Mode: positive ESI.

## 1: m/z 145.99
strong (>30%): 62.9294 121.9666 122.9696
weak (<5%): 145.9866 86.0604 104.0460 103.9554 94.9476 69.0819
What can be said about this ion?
Likely inorganic or metal-containing ion. Estimated probability 0.80. RT = 3.4 min

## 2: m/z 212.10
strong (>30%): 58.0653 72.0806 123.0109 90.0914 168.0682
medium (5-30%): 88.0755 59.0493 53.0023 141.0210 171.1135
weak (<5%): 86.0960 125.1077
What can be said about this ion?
Low-mass fragments fit 90.0914 C4H12NO+, 72.0806 C4H10N+, 58.0653 C3H8N+. Formula: undetermined. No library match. RT = 3.4 min

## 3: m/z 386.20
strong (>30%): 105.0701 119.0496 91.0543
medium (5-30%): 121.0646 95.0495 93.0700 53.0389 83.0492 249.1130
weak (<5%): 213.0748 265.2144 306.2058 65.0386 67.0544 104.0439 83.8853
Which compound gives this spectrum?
Low-mass fragments fit 121.0646 C8H9O+, 105.0701 C8H9+, 91.0543 C7H7+. Formula: undetermined. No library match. RT = 3.5 min

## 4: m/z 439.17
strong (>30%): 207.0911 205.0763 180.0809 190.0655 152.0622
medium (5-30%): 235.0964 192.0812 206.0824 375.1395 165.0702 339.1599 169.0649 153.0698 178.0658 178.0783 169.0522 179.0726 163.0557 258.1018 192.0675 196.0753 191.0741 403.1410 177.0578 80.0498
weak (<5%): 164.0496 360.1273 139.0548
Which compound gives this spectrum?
Low-mass fragments fit 165.0702 C13H9+, 80.0498 C5H6N+. Formula: undetermined. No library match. RT = 3.5 min

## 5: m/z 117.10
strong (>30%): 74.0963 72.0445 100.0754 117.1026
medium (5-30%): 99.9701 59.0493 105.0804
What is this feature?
Low-mass fragments fit 100.0754 C5H10NO+. Formula: undetermined. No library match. RT = 3.5 min

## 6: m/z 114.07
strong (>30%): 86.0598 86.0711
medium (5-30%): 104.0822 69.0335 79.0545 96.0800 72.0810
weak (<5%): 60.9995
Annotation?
Formula: undetermined. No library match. RT = 3.4 min

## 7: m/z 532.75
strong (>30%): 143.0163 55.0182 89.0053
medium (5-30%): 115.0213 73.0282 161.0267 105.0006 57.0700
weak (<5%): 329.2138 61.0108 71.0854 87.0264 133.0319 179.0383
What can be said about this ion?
Low-mass fragments fit 73.0282 C3H5O2+, 57.0700 C4H9+, 55.0182 C3H3O+. Formula: undetermined. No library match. RT = 3.5 min

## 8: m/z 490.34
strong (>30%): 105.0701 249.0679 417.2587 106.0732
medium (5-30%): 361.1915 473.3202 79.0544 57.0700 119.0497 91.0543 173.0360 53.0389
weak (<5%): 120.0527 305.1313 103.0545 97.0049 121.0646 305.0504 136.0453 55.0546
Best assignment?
Low-mass fragments fit 105.0701 C8H9+, 79.0544 C6H7+, 57.0700 C4H9+. Formula: undetermined. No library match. RT = 3.5 min

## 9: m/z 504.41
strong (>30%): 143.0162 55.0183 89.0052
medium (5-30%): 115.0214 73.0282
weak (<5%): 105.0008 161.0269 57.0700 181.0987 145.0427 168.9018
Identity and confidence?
Low-mass fragments fit 73.0282 C3H5O2+, 55.0183 C3H3O+. Formula: undetermined. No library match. RT = 3.4 min

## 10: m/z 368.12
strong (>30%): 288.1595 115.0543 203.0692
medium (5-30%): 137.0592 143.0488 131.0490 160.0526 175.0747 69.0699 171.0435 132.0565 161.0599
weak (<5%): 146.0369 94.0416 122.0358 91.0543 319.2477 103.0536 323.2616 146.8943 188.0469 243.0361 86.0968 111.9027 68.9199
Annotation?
Low-mass fragments fit 143.0488 C10H7O+, 115.0543 C9H7+, 69.0699 C5H9+. Formula: undetermined. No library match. RT = 3.5 min

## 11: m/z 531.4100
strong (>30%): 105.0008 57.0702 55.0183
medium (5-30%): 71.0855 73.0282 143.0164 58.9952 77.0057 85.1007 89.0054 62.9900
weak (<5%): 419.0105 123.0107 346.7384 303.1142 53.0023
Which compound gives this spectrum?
Low-mass fragments fit 71.0855 C5H11+, 57.0702 C4H9+, 55.0183 C3H3O+. Formula: undetermined. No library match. RT = 3.4 min

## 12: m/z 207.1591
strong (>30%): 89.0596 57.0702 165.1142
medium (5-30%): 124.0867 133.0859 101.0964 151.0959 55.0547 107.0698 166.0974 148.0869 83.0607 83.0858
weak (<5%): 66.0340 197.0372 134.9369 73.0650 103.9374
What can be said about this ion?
Low-mass fragments fit 124.0867 C6H10N3+, 89.0596 C4H9O2+, 57.0702 C4H9+. Formula: undetermined. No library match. RT = 3.4 min

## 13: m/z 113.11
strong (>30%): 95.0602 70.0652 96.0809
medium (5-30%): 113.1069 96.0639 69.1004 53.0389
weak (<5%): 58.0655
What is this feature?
Formula: undetermined. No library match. RT = 3.4 min

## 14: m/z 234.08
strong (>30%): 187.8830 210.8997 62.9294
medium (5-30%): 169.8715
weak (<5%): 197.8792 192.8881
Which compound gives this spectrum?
Likely inorganic or metal-containing ion. Estimated probability 0.80. RT = 3.5 min

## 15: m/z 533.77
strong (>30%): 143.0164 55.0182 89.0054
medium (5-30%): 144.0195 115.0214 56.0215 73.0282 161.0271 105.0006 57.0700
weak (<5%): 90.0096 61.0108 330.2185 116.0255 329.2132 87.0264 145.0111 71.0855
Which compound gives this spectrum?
Low-mass fragments fit 73.0282 C3H5O2+, 57.0700 C4H9+, 55.0182 C3H3O+. Formula: undetermined. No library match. RT = 3.5 min

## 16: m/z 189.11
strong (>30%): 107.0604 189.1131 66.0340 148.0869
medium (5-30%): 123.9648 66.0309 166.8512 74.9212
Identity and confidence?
Low-mass fragments fit 107.0604 C6H7N2+, 66.0340 C4H4N+. Formula: undetermined. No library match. RT = 3.4 min

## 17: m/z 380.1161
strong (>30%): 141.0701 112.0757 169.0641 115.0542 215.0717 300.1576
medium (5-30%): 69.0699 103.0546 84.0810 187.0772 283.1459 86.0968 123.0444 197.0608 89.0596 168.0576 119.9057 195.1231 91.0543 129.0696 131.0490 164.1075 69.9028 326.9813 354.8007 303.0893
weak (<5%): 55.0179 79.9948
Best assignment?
Low-mass fragments fit 141.0701 C11H9+, 115.0542 C9H7+, 112.0757 C6H10NO+. Formula: undetermined. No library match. RT = 3.5 min

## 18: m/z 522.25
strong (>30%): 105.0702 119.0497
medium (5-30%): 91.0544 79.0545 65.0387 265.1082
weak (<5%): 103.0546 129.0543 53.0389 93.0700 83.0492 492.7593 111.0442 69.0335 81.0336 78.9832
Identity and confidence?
Low-mass fragments fit 105.0702 C8H9+, 91.0544 C7H7+, 79.0545 C6H7+. Formula: undetermined. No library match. RT = 3.5 min

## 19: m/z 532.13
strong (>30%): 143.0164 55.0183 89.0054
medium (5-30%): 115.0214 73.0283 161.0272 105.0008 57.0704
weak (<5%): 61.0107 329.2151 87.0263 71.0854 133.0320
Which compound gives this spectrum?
Low-mass fragments fit 73.0283 C3H5O2+, 57.0704 C4H9+, 55.0183 C3H3O+. Formula: undetermined. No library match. RT = 3.4 min

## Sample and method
Organism or sample type: Homo sapiens
Acquired on: Q Exactive
Sample: clinical group: resistant hypertension patients; smoking: ExSmoker; material: urine; method: pHILIC, Q Exactive, positive mode MS/MS; extract: chloroform/methanol/water (1:3:1)
Project: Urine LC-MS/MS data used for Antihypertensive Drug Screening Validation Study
